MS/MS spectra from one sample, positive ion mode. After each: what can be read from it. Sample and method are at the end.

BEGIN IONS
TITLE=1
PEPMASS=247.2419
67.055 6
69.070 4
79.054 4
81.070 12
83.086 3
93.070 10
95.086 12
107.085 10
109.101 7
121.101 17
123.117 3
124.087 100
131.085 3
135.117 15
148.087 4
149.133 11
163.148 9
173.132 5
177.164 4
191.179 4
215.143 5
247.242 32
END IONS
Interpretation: The ion is C18H31+. Elutes at 8.4 min.

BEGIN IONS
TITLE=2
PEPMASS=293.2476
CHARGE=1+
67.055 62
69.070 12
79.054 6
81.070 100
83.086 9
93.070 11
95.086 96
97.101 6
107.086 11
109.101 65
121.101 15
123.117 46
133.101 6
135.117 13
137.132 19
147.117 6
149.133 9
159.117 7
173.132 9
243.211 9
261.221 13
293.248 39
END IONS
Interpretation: A weak lead: FA 18:3 methyl ester, C19H32O2, [M+H]+. (p = 0.59). Elutes at 8.5 min.
Peaks:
  m/z 67.055 C5H7+
  m/z 69.070 C5H9+
  m/z 79.054 C6H7+
  m/z 81.070 C6H9+
  m/z 83.086 C6H11+
  m/z 93.070 C7H9+
  m/z 95.086 C7H11+
  m/z 97.101 C7H13+
  m/z 107.086 C8H11+
  m/z 109.101 C8H13+
  m/z 121.101 C9H13+
  m/z 123.117 C9H15+
  m/z 133.101 C10H13+
  m/z 135.117 C10H15+
  m/z 137.132 C10H17+
  m/z 147.117 C11H15+
  m/z 149.133 C11H17+
  m/z 159.117 C12H15+
  m/z 243.211 C18H27+ loss of CH6O2
  m/z 261.221 C18H29O+ loss of CH4O
  m/z 293.248 C19H33O2+ (precursor)

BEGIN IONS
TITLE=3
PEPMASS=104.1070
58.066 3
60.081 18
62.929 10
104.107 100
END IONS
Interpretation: [M]+ of C5H14NO; best candidate, uncertain: Choline, C[N+](C)(C)CCO. Class: Organonitrogen compounds. (p = 0.62). Elutes at 8.6 min.
Peaks:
  m/z 58.066 C3H8N+ loss of C2H6O
  m/z 60.081 C3H10N+ loss of C2H4O
  m/z 104.107 C5H14NO+ (precursor)
Candidates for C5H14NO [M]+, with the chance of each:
  Choline, C[N+](C)(C)CCO 62%
  none of these 38%

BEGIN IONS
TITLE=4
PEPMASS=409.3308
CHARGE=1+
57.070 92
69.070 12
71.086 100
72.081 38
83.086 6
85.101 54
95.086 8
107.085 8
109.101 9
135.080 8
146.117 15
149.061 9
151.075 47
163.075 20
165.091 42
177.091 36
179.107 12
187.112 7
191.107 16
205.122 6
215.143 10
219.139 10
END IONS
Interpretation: The ion is C25H45O4+. This scan alone may not settle the call. (p = 0.96). Elutes at 8.6 min.
Peaks:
  m/z 57.070 C4H9+
  m/z 69.070 C5H9+
  m/z 71.086 C5H11+
  m/z 83.086 C6H11+
  m/z 85.101 C6H13+
  m/z 95.086 C7H11+
  m/z 107.085 C8H11+
  m/z 109.101 C8H13+
  m/z 135.080 C9H11O+
  m/z 151.075 C9H11O2+
  m/z 163.075 C10H11O2+
  m/z 165.091 C10H13O2+
  m/z 177.091 C11H13O2+
  m/z 179.107 C11H15O2+
  m/z 187.112 C13H15O+
  m/z 191.107 C12H15O2+
  m/z 205.122 C13H17O2+
  m/z 215.143 C15H19O+
  m/z 219.139 C14H19O2+

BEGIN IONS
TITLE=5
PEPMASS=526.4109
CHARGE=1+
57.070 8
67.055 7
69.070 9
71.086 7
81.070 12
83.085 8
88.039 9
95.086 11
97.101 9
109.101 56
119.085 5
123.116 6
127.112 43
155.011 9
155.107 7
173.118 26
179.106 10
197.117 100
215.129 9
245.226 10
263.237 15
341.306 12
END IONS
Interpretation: Ion formula probably C30H56NO6+. (p = 0.51). Elutes at 8.6 min.
Peaks:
  m/z 57.070 C4H9+
  m/z 67.055 C5H7+
  m/z 69.070 C5H9+
  m/z 71.086 C5H11+
  m/z 81.070 C6H9+
  m/z 83.085 C6H11+
  m/z 88.039 C3H6NO2+
  m/z 95.086 C7H11+
  m/z 97.101 C7H13+
  m/z 109.101 C8H13+
  m/z 119.085 C9H11+
  m/z 123.116 C9H15+
  m/z 127.112 C8H15O+
  m/z 155.107 C9H15O2+
  m/z 173.118 C9H17O3+
  m/z 179.106 C11H15O2+
  m/z 197.117 C11H17O3+
  m/z 215.129 C11H19O4+
  m/z 245.226 C18H29+
  m/z 263.237 C18H31O+
  m/z 341.306 C21H41O3+

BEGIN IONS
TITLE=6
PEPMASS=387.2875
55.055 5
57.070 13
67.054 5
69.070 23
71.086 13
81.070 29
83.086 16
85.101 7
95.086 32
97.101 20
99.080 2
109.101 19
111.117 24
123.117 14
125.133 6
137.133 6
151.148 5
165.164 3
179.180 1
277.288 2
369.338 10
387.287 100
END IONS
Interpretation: Ion formula probably C23H40NaO3+. This ion alone may not settle the call. (p = 0.79). Elutes at 8.6 min.
Peaks:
  m/z 55.055 C4H7+
  m/z 57.070 C4H9+
  m/z 67.054 C5H7+
  m/z 69.070 C5H9+
  m/z 71.086 C5H11+
  m/z 81.070 C6H9+
  m/z 83.086 C6H11+
  m/z 85.101 C6H13+
  m/z 95.086 C7H11+
  m/z 97.101 C7H13+
  m/z 99.080 C6H11O+
  m/z 109.101 C8H13+
  m/z 111.117 C8H15+
  m/z 123.117 C9H15+
  m/z 125.133 C9H17+
  m/z 137.133 C10H17+
  m/z 151.148 C11H19+
  m/z 165.164 C12H21+
  m/z 277.288 C20H37+
  m/z 387.287 C23H40NaO3+ (precursor)

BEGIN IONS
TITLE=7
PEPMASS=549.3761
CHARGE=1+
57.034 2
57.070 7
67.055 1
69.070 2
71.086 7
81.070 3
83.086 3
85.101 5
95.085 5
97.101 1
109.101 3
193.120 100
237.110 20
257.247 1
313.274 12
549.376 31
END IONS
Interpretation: Ion formula probably C30H54NaO7+. Elutes at 8.6 min.
Peaks:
  m/z 57.070 C4H9+
  m/z 71.086 C5H11+
  m/z 85.101 C6H13+
  m/z 95.085 C7H11+
  m/z 193.120 C10H18NaO2+
  m/z 237.110 C11H18NaO4+
  m/z 313.274 C19H37O3+
  m/z 549.376 C30H54NaO7+ (precursor)

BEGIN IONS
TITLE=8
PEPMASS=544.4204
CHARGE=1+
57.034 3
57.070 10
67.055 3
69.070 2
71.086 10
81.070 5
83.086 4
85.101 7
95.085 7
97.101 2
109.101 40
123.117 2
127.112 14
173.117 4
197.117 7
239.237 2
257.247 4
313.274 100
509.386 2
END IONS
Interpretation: Ion formula probably C30H58NO7+. Elutes at 8.7 min.
Peaks:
  m/z 57.070 C4H9+
  m/z 71.086 C5H11+
  m/z 81.070 C6H9+
  m/z 83.086 C6H11+
  m/z 85.101 C6H13+
  m/z 95.085 C7H11+
  m/z 109.101 C8H13+
  m/z 127.112 C8H15O+
  m/z 197.117 C11H17O3+
  m/z 313.274 C19H37O3+

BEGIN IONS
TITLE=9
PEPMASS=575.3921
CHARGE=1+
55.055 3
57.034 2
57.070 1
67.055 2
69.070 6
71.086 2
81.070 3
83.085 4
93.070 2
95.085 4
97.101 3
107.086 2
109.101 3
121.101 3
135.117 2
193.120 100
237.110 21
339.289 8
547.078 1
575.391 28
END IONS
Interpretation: Ion formula probably C32H56NaO7+. This ion alone may not settle the call. (p = 0.58). Elutes at 8.7 min.
Peaks:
  m/z 69.070 C5H9+
  m/z 83.085 C6H11+
  m/z 193.120 C10H18NaO2+
  m/z 237.110 C11H18NaO4+
  m/z 339.289 C21H39O3+
  m/z 575.391 C32H56NaO7+ (precursor)

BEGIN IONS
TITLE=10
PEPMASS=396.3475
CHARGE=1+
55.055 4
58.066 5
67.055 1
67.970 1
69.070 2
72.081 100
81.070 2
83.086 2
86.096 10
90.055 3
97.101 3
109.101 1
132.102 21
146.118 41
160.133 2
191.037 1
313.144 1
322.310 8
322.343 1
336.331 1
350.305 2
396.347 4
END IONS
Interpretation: A weak lead: FA 18:1 amide of leucine, C24H45NO3, [M+H]+. (p = 0.70). Elutes at 8.7 min.
Peaks:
  m/z 58.066 C3H8N+
  m/z 72.081 C4H10N+
  m/z 86.096 C5H12N+
  m/z 132.102 C6H14NO2+
  m/z 146.118 C7H16NO2+
  m/z 322.310 C21H40NO+ loss of C3H6O2
  m/z 396.347 C24H46NO3+ (precursor)

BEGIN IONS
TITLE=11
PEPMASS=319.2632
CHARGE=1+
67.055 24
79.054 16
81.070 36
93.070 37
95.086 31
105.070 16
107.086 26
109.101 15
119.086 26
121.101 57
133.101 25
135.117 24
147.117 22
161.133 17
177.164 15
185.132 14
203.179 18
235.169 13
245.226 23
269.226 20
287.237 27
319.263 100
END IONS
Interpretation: A weak lead: FA 20:3;O methyl ester, C21H36O3, [M+H-H2O]+. (p = 0.74). Elutes at 8.8 min.
Peaks:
  m/z 67.055 C5H7+
  m/z 79.054 C6H7+
  m/z 81.070 C6H9+
  m/z 93.070 C7H9+
  m/z 95.086 C7H11+
  m/z 105.070 C8H9+
  m/z 107.086 C8H11+
  m/z 109.101 C8H13+
  m/z 119.086 C9H11+
  m/z 121.101 C9H13+
  m/z 133.101 C10H13+
  m/z 135.117 C10H15+
  m/z 147.117 C11H15+
  m/z 161.133 C12H17+
  m/z 177.164 C13H21+
  m/z 203.179 C15H23+
  m/z 235.169 C15H23O2+ loss of C6H12
  m/z 245.226 C18H29+ loss of C3H6O2
  m/z 269.226 C20H29+ loss of CH6O2
  m/z 287.237 C20H31O+ loss of CH4O
  m/z 319.263 C21H35O2+ (precursor)

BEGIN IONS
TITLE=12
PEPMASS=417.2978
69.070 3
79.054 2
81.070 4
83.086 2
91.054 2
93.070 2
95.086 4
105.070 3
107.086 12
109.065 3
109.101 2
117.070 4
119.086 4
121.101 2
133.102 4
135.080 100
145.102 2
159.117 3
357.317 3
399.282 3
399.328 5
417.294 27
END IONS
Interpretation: Ion formula probably C24H42NaO4+. This scan alone may not settle the call. (p = 0.67). Elutes at 8.8 min.
Peaks:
  m/z 95.086 C7H11+
  m/z 107.086 C8H11+
  m/z 135.080 C9H11O+
  m/z 417.294 C24H42NaO4+ (precursor)

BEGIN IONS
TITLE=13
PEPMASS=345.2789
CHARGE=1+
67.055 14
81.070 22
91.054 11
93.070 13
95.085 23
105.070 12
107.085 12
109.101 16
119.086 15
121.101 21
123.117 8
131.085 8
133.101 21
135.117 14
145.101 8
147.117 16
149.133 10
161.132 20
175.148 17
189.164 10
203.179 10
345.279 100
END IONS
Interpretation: A weak lead: FA 22:4;O methyl ester, C23H38O3, [M+H-H2O]+. (p = 0.58). Elutes at 8.9 min.
Peaks:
  m/z 67.055 C5H7+
  m/z 81.070 C6H9+
  m/z 91.054 C7H7+
  m/z 93.070 C7H9+
  m/z 95.085 C7H11+
  m/z 105.070 C8H9+
  m/z 107.085 C8H11+
  m/z 109.101 C8H13+
  m/z 119.086 C9H11+
  m/z 121.101 C9H13+
  m/z 123.117 C9H15+
  m/z 131.085 C10H11+
  m/z 133.101 C10H13+
  m/z 135.117 C10H15+
  m/z 145.101 C11H13+
  m/z 147.117 C11H15+
  m/z 149.133 C11H17+
  m/z 161.132 C12H17+
  m/z 175.148 C13H19+
  m/z 189.164 C14H21+
  m/z 203.179 C15H23+
  m/z 345.279 C23H37O2+ (precursor)

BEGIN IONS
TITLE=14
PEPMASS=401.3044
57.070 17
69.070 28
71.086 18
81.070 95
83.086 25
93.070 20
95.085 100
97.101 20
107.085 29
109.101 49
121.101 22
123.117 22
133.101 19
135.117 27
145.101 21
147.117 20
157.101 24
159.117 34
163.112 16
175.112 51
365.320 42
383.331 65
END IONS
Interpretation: Ion formula probably C26H41O3+. This scan alone may not settle the call. (p = 0.52). Elutes at 8.9 min.
Peaks:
  m/z 57.070 C4H9+
  m/z 69.070 C5H9+
  m/z 71.086 C5H11+
  m/z 81.070 C6H9+
  m/z 83.086 C6H11+
  m/z 93.070 C7H9+
  m/z 95.085 C7H11+
  m/z 97.101 C7H13+
  m/z 107.085 C8H11+
  m/z 109.101 C8H13+
  m/z 121.101 C9H13+
  m/z 123.117 C9H15+
  m/z 133.101 C10H13+
  m/z 135.117 C10H15+
  m/z 145.101 C11H13+
  m/z 147.117 C11H15+
  m/z 157.101 C12H13+
  m/z 159.117 C12H15+
  m/z 163.112 C11H15O+
  m/z 175.112 C12H15O+

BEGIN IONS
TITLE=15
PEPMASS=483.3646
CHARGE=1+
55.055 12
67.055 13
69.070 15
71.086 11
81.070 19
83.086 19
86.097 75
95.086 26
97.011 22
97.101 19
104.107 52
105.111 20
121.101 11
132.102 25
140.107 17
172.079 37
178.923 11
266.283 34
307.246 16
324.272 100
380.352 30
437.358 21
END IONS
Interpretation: Precursor loses CH2O2 to 437.358. Low-mass fragments fit 132.102 C6H14NO2+, 121.101 C9H13+, 104.107 C5H14NO+, 97.101 C7H13+, 95.086 C7H11+, 86.097 C5H12N+, 83.086 C6H11+, 81.070 C6H9+, 71.086 C5H11+, 69.070 C5H9+, 67.055 C5H7+, 55.055 C4H7+. Possible markers: 104.107 (choline), 86.097 (leucine or isoleucine immonium). Elutes at 8.9 min.

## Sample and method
Source given for the study: environmental samples
Instrument: Q Exactive
Run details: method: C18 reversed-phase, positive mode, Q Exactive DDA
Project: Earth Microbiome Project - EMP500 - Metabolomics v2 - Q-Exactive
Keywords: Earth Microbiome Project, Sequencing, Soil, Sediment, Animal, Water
